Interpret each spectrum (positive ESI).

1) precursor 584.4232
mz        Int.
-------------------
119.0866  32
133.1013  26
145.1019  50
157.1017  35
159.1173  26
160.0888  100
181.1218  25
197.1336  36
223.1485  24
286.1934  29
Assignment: Small ions: 159.1173 C12H15+, 157.1017 C12H13+, 145.1019 C11H13+, 133.1013 C10H13+, 119.0866 C9H11+. tR 9.6 min.

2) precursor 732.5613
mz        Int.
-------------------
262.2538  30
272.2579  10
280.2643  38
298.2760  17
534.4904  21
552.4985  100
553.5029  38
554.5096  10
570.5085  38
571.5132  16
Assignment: Composition C40H78NO10+; not identified further. tR 9.7 min.

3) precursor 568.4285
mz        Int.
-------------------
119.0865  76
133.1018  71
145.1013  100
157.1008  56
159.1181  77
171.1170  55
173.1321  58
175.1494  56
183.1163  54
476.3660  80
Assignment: Small ions: 171.1170 C13H15+, 145.1013 C11H13+, 133.1018 C10H13+, 119.0865 C9H11+. tR 9.7 min.

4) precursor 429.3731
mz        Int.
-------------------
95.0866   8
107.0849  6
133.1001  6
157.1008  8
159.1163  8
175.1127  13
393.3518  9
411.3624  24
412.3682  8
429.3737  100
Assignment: Composition C29H49O2+; not identified further. This scan alone may not settle the call. (p = 0.96). tR 9.9 min.
Assigned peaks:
m/z 429.3737 precursor
m/z 411.3624 C29H47O+ (loss of H2O)
m/z 393.3518 C29H45+ (loss of 2 H2O)
m/z 175.1127 C12H15O+
m/z 95.0866 C7H11+

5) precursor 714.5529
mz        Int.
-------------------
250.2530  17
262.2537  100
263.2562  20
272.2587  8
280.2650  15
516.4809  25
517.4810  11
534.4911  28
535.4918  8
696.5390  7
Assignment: Tentatively the lipid HexCer 34:2;O3 (C40H75NO9, [M+H]+). (p = 0.53). tR 10.0 min.
Assigned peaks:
m/z 534.4911 C34H64NO3+
m/z 516.4809 C34H62NO2+
m/z 280.2650 C18H34NO+
m/z 272.2587 C16H34NO2+
m/z 262.2537 C18H32N+
m/z 250.2530 C17H32N+

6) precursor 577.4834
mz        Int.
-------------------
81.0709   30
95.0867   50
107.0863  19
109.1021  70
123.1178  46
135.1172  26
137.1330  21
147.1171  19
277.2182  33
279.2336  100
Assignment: Best ion formula, uncertain: C36H65O5+. (p = 0.90). tR 10.0 min.
Assigned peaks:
m/z 279.2336 C18H31O2+
m/z 277.2182 C18H29O2+
m/z 147.1171 C11H15+
m/z 137.1330 C10H17+
m/z 135.1172 C10H15+
m/z 123.1178 C9H15+
m/z 109.1021 C8H13+
m/z 107.0863 C8H11+
m/z 95.0867 C7H11+
m/z 81.0709 C6H9+

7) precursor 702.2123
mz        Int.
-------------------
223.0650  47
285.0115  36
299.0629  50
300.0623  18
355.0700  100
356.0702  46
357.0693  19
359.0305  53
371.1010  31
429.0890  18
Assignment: Reads as siloxane background ion. (p = 0.95). tR 10.1 min.

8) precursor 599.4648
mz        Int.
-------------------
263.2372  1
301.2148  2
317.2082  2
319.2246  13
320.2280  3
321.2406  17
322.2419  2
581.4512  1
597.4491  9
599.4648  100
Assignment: C36H64NaO5+; most likely C36H64O5 as [M+Na]+. No structure assigned. (p = 0.80). tR 10.1 min.
Assigned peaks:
m/z 599.4648 precursor
m/z 321.2406 C18H34NaO3+
m/z 319.2246 C18H32NaO3+
m/z 301.2148 C18H30NaO2+
m/z 263.2372 C18H31O+

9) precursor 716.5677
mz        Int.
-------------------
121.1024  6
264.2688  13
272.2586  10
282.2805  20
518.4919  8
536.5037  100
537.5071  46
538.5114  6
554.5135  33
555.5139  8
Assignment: Composition C40H78NO9+; not identified further. tR 10.2 min.

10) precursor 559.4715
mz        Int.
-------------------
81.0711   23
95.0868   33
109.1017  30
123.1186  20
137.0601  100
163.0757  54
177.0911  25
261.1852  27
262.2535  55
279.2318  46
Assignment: Best ion formula, uncertain: C36H63O4+. This scan alone may not settle the call. (p = 0.79). tR 10.2 min.
Assigned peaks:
m/z 261.1852 C17H25O2+
m/z 177.0911 C11H13O2+
m/z 163.0757 C10H11O2+
m/z 137.0601 C8H9O2+
m/z 109.1017 C8H13+
m/z 95.0868 C7H11+
m/z 81.0711 C6H9+

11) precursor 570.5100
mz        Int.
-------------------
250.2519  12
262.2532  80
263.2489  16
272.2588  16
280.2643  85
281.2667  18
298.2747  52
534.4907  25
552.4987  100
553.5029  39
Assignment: C34H68NO5+; most likely C34H67NO5 as [M+H]+. No structure assigned. (p = 0.99). tR 10.3 min.
Assigned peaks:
m/z 552.4987 C34H66NO4+ (loss of H2O)
m/z 534.4907 C34H64NO3+ (loss of 2 H2O)
m/z 298.2747 C18H36NO2+
m/z 280.2643 C18H34NO+
m/z 272.2588 C16H34NO2+
m/z 262.2532 C18H32N+

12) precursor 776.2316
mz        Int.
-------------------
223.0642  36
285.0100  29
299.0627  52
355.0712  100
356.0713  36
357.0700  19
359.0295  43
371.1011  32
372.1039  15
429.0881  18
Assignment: Reads as siloxane background ion. (p = 0.95). tR 10.5 min.

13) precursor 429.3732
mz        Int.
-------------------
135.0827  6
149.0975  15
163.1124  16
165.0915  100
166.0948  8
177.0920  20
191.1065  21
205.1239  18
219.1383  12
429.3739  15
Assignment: C29H49O2+; most likely C29H48O2 as [M+H]+. No structure assigned. Likely class: Prenol lipids. (p = 0.72). tR 10.5 min.
Assigned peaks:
m/z 429.3739 precursor
m/z 219.1383 C14H19O2+
m/z 205.1239 C13H17O2+
m/z 191.1065 C12H15O2+
m/z 177.0920 C11H13O2+
m/z 165.0915 C10H13O2+
m/z 163.1124 C11H15O+
m/z 149.0975 C10H13O+
Possible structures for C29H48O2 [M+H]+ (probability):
C=C(C)CCCC(C)CCCC(C)CCCC1(C)CCc2c(C)c(O)c(C)c(C)c2O1 (30%)
C=C(C)C(CCC(C)CCCC(C)C)CCC1(C)CCc2c(C)c(O)c(C)c(C)c2O1 (3%)
none of these (67%)

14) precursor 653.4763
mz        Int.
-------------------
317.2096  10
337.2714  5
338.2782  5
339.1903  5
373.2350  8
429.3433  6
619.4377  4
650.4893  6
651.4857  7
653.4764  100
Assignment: Best ion formula, uncertain: C39H66NaO6+. This scan alone may not settle the call. tR 10.5 min.

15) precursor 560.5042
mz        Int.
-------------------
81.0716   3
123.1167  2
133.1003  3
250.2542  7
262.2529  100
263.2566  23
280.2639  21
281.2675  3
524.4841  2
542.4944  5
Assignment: Composition C36H66NO3+; not identified further. tR 10.6 min.

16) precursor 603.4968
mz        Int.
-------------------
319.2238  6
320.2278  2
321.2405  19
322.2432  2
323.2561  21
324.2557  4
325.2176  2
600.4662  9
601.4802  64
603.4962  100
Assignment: Composition C36H68NaO5+; not identified further. Another ion of the same compound would help confirm this. tR 10.6 min.

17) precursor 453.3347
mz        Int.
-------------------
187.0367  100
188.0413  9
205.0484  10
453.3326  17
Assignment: Best ion formula, uncertain: C28H46NaO3+. (p = 0.58). tR 10.7 min.
Assigned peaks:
m/z 453.3326 precursor
m/z 187.0367 C9H8NaO3+
Possible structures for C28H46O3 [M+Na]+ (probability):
Cc1c(O)cc2c(c1C=O)OC(C)(CCCC(C)CCCC(C)CCCC(C)C)CC2 (11%)
Cc1cc(O)c(C=O)c2c1OC(C)(CCCC(C)CCCC(C)CCCC(C)C)CC2 (10%)
CC(=O)c1c(O)ccc2c1OC(C)(CCCC(C)CCCC(C)CCCC(C)C)CC2 (6%)
CC(=O)c1cc2c(cc1O)OC(C)(CCCC(C)CCCC(C)CCCC(C)C)CC2 (4%)
none of these (69%)

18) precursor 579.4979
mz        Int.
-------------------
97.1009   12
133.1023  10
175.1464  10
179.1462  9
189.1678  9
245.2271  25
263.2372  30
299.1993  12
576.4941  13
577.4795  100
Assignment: Small ions: 133.1023 C10H13+, 97.1009 C7H13+. tR 10.8 min.

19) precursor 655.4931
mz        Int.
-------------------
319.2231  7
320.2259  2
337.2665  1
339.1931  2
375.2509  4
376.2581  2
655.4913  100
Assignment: Best ion formula, uncertain: C39H68NaO6+. This scan alone may not settle the call. tR 10.8 min.

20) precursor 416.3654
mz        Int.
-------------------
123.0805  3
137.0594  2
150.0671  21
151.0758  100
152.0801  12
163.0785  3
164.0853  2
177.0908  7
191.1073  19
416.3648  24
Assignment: Tentative formulas, best first: C24H51NO2P+ (score 0.10, explains 46%). tR 10.8 min.

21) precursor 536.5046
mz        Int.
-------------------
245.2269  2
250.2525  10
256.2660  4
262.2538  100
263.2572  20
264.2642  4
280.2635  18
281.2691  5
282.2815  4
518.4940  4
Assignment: Tentatively the lipid Cer 34:2;O2 (C34H65NO3, [M+H]+). (p = 0.54). tR 10.9 min.
Assigned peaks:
m/z 262.2538 C18H32N+

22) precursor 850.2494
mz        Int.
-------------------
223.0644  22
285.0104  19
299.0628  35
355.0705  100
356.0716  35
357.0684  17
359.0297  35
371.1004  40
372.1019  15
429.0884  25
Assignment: Reads as siloxane background ion. (p = 0.95). tR 11.0 min.

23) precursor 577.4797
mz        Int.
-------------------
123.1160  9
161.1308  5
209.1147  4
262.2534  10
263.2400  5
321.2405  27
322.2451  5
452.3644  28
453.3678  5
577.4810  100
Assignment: Tentative formulas, best first: C31H65N2O7+ (score 0.11, explains 33%). tR 11.1 min.

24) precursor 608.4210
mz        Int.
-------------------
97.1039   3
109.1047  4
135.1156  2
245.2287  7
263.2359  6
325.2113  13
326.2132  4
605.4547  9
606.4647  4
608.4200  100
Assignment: Best ion formula, uncertain: C36H60NNaO3P+. Another ion of the same compound would help confirm this. tR 11.2 min.

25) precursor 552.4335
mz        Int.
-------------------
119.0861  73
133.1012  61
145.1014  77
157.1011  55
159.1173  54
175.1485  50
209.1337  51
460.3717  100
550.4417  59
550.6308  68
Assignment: Small ions: 159.1173 C12H15+, 145.1014 C11H13+, 133.1012 C10H13+, 119.0861 C9H11+. tR 11.2 min.

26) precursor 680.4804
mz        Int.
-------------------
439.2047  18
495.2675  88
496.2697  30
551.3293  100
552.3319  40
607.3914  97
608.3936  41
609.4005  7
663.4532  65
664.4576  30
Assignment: Likely Tris(2,4-di-tert-butylphenyl)phosphate, CC(C)(C)c1ccc(OP(=O)(Oc2ccc(C(C)(C)C)cc2C(C)(C)C)Oc2ccc(C(C)(C)C)cc2C(C)(C)C)c(C(C)(C)C)c1 (C42H63O4P, [M+NH4]+). (p = 0.80). tR 11.8 min.
Assigned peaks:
m/z 607.3914 C38H56O4P+ (loss of C4H11N)
m/z 551.3293 C34H48O4P+
m/z 495.2675 C30H40O4P+
m/z 439.2047 C26H32O4P+
Possible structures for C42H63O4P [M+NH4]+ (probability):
Tris(2,4-di-tert-butylphenyl)phosphate, CC(C)(C)c1ccc(OP(=O)(Oc2ccc(C(C)(C)C)cc2C(C)(C)C)Oc2ccc(C(C)(C)C)cc2C(C)(C)C)c(C(C)(C)C)c1 (80%)
none of these (20%)

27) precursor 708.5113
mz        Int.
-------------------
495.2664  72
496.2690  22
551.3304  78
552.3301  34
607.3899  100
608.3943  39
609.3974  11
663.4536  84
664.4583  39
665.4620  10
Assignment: Precursor loses C2H7N to 663.4536. Tentative formulas, best first: C46H66N3O3+ (score 0.13, explains 48%). tR 11.8 min.

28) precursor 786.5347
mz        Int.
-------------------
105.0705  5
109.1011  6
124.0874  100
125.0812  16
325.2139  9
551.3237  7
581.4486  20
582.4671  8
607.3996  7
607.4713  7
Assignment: Small ions: 124.0874 C6H10N3+, 109.1011 C8H13+, 105.0705 C8H9+. tR 11.8 min.

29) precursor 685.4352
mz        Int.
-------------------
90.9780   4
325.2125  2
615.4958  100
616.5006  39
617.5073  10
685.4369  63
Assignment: Best ion formula, uncertain: C42H63NaO4P+. Another ion of the same compound would help confirm this. Much of the strong signal is not assigned to this ion. tR 11.9 min.

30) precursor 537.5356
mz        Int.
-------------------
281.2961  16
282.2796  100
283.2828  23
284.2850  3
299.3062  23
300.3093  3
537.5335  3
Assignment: Tentatively N-[2-(hexadecanoylamino)ethyl]hexadecanamide, CCCCCCCCCCCCCCCC(=O)NCCNC(=O)CCCCCCCCCCCCCCC or a related isomer (C34H68N2O2, [M+H]+). (p = 0.68). tR 12.0 min.
Assigned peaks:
m/z 537.5335 precursor
m/z 299.3062 C18H39N2O+
m/z 282.2796 C18H36NO+
m/z 281.2961 C18H37N2+
Possible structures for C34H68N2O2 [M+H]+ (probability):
N-[2-(hexadecanoylamino)ethyl]hexadecanamide, CCCCCCCCCCCCCCCC(=O)NCCNC(=O)CCCCCCCCCCCCCCC (68%)
none of these (32%)

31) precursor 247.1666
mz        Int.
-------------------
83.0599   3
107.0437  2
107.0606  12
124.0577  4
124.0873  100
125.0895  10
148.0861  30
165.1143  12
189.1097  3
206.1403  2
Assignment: Best ion formula, uncertain: C12H19N6+. (p = 0.74). tR 13.2 min.
Assigned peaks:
m/z 165.1143 C8H13N4+ (loss of C4H6N2)
m/z 124.0873 C6H10N3+
m/z 107.0606 C6H7N2+

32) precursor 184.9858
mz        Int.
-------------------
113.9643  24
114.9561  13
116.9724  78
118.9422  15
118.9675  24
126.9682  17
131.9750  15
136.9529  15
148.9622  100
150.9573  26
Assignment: Reads as inorganic or metal-containing ion. (p = 0.80). tR 13.3 min.

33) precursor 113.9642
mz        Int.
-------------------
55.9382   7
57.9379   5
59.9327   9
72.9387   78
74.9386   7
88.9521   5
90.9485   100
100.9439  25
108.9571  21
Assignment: Reads as inorganic or metal-containing ion. (p = 0.80). tR 13.3 min.

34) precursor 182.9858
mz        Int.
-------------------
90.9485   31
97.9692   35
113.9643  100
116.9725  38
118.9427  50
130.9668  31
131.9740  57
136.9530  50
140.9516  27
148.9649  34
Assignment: Reads as inorganic or metal-containing ion. (p = 0.80). tR 13.4 min.

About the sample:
Source given for the study: food metagenome
Mass spectrometer: maXis
Preparation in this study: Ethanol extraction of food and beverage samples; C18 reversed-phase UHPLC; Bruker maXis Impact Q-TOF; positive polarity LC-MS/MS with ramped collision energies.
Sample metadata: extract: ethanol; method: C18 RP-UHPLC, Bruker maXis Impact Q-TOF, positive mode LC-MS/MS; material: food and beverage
Dataset: Global Foodomics dataset 3500
Keywords: food
